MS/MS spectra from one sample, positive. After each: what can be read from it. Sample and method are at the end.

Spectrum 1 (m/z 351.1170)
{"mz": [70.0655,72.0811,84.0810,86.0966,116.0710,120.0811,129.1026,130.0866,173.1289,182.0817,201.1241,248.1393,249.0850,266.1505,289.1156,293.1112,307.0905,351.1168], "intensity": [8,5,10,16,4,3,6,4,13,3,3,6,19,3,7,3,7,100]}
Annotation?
Ion C14H20N2NaO7+, likely [M+Na]+ of C14H20N2O7; structure open. Elutes at 2.2 min.
Structure candidates for C14H20N2O7 [M+Na]+, most likely first: COC1=C(NC(C(=O)O)C(C)O)CC(CO)=CC1=NCC(=O)O, p=46% | CC=C(NC1=C(OC)C(=NCC(=O)O)CC(O)(CO)C1)C(=O)O, p=15% | not listed, p=39%
Assigned peaks: 70.0655 C4H8N+ | 72.0811 C4H10N+ | 84.0810 C5H10N+ | 86.0966 C5H12N+ | 116.0710 C5H10NO2+ | 120.0811 C8H10N+ | 129.1026 C6H13N2O+ | 130.0866 C6H12NO2+ | 173.1289 C8H17N2O2+ (loss of C6H3NaO5) | 182.0817 C9H12NO3+ (loss of C5H8NNaO4) | 201.1241 C9H17N2O3+ (loss of C5H3NaO4) | 249.0850 C10H14N2NaO4+ (loss of C4H6O3) | 289.1156 C13H18N2NaO4+ (loss of CH2O3) | 293.1112 C12H18N2NaO5+ (loss of C2H2O2) | 307.0905 C12H16N2NaO6+ (loss of C2H4O) | 351.1168 C14H20N2NaO7+ (precursor)

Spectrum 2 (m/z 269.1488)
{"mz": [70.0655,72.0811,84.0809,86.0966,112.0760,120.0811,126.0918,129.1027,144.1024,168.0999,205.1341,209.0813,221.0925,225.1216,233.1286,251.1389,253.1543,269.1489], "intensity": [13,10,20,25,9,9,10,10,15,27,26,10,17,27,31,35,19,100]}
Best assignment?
Tentative composition C13H21N2O4+. A better scan would help confirm this. Elutes at 2.2 min.
Structure candidates for C13H20N2O4 [M+H]+, most likely first: Cc1ncc(CO)c(CNC(C(=O)O)C(C)C)c1O, p=17% | not listed, p=83%
Assigned peaks: 70.0655 C4H8N+ (loss of C9H13NO4) | 72.0811 C4H10N+ (loss of C9H11NO4) | 84.0809 C5H10N+ (loss of C8H11NO4) | 86.0966 C5H12N+ (loss of C8H9NO4) | 112.0760 C6H10NO+ (loss of C7H11NO3) | 120.0811 C8H10N+ (loss of C5H11NO4) | 126.0918 C7H12NO+ (loss of C6H9NO3) | 129.1027 C6H13N2O+ (loss of C7H8O3) | 144.1024 C7H14NO2+ (loss of C6H7NO2) | 205.1341 C12H17N2O+ (loss of CH2O2 + H2O) | 209.0813 C11H13O4+ (loss of C2H8N2) | 221.0925 C11H13N2O3+ (loss of C2H8O) | 233.1286 C13H17N2O2+ (loss of 2 H2O) | 251.1389 C13H19N2O3+ (loss of H2O) | 269.1489 C13H21N2O4+ (precursor)

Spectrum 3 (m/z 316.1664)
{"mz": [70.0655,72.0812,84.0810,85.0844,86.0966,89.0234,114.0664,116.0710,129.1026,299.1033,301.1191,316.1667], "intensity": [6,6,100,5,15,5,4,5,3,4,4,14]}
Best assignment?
Tentative composition C17H22N3O3+. This ion alone may not settle the call. Elutes at 2.3 min.
Assigned peaks: 70.0655 C4H8N+ | 72.0812 C4H10N+ | 84.0810 C5H10N+ | 86.0966 C5H12N+ | 89.0234 C3H5O3+ | 114.0664 C4H8N3O+ | 116.0710 C5H10NO2+ | 316.1667 C17H22N3O3+ (precursor)

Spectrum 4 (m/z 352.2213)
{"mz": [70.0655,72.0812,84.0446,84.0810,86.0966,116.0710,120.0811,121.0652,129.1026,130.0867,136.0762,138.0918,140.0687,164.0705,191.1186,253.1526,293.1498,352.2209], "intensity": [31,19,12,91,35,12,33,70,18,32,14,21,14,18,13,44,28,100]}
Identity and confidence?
Ion C16H31N3NaO4+, likely [M+Na]+ of C16H31N3O4; structure open. A better scan would help confirm this. Elutes at 2.3 min.
Assigned peaks: 70.0655 C4H8N+ | 72.0812 C4H10N+ | 84.0446 C4H6NO+ | 84.0810 C5H10N+ | 86.0966 C5H12N+ | 116.0710 C5H10NO2+ | 120.0811 C8H10N+ | 121.0652 C8H9O+ | 129.1026 C6H13N2O+ | 130.0867 C6H12NO2+ | 136.0762 C8H10NO+ | 138.0918 C8H12NO+ | 140.0687 C5H11NNaO2+ | 164.0705 C9H10NO2+ (loss of C7H21N2NaO2) | 191.1186 C11H15N2O+ (loss of C5H16NNaO3) | 253.1526 C11H22N2NaO3+ (loss of C5H9NO) | 352.2209 C16H31N3NaO4+ (precursor)

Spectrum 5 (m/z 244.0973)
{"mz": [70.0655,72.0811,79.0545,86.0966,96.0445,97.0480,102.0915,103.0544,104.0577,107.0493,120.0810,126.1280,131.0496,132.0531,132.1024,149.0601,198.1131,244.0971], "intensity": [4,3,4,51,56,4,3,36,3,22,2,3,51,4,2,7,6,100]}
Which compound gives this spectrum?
Tentative composition C14H14NO3+. Elutes at 2.3 min.
Structure candidates for C14H14NO3 [M]+, most likely first: 2-(3-hydroxypyridin-1-ium-1-yl)-3-phenylpropanoate, O=C(O)C(Cc1ccccc1)[n+]1cccc(O)c1, p=30% | not listed, p=70%
Assigned peaks: 70.0655 C4H8N+ (loss of C10H6O3) | 79.0545 C6H7+ (loss of C8H7NO3) | 96.0445 C5H6NO+ (loss of C9H8O2) | 103.0544 C8H7+ (loss of C6H7NO3) | 107.0493 C7H7O+ (loss of C7H7NO2) | 131.0496 C9H7O+ (loss of C5H7NO2) | 149.0601 C9H9O2+ (loss of C5H5NO) | 244.0971 C14H14NO3+ (precursor)

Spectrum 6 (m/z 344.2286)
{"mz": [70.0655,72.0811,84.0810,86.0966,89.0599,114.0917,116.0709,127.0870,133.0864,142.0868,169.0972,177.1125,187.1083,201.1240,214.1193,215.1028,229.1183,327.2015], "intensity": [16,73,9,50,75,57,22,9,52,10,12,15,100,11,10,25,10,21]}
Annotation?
Composition C14H34NO8+; not identified further. Class: Organooxygen compounds. A better scan would help confirm this. Elutes at 2.2 min.
Assigned peaks: 89.0599 C4H9O2+ | 133.0864 C6H13O3+ | 177.1125 C8H17O4+ (loss of C6H17NO4) | 327.2015 C14H31O8+ (loss of NH3)

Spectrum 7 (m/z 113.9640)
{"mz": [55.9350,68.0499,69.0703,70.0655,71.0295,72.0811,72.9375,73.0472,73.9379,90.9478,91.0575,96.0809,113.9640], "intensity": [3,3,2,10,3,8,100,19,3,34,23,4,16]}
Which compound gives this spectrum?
Probably not a sample metabolite as such: iron adduct ion, FeC2H4NO+. Elutes at 2.3 min.

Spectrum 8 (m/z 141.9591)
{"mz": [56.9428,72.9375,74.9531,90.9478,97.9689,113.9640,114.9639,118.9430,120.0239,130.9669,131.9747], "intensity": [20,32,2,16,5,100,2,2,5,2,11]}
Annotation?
Reads as inorganic or metal-containing ion. Elutes at 2.2 min.

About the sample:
Source: Homo sapiens
Acquired on: Q Exactive
Preparation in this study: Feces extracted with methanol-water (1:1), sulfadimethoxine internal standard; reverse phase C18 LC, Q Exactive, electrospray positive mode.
Material form: aqueous
Method: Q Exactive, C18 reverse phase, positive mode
Treatment: omnivore diet
Material: feces
Extract: methanol-water (1:1)
Title: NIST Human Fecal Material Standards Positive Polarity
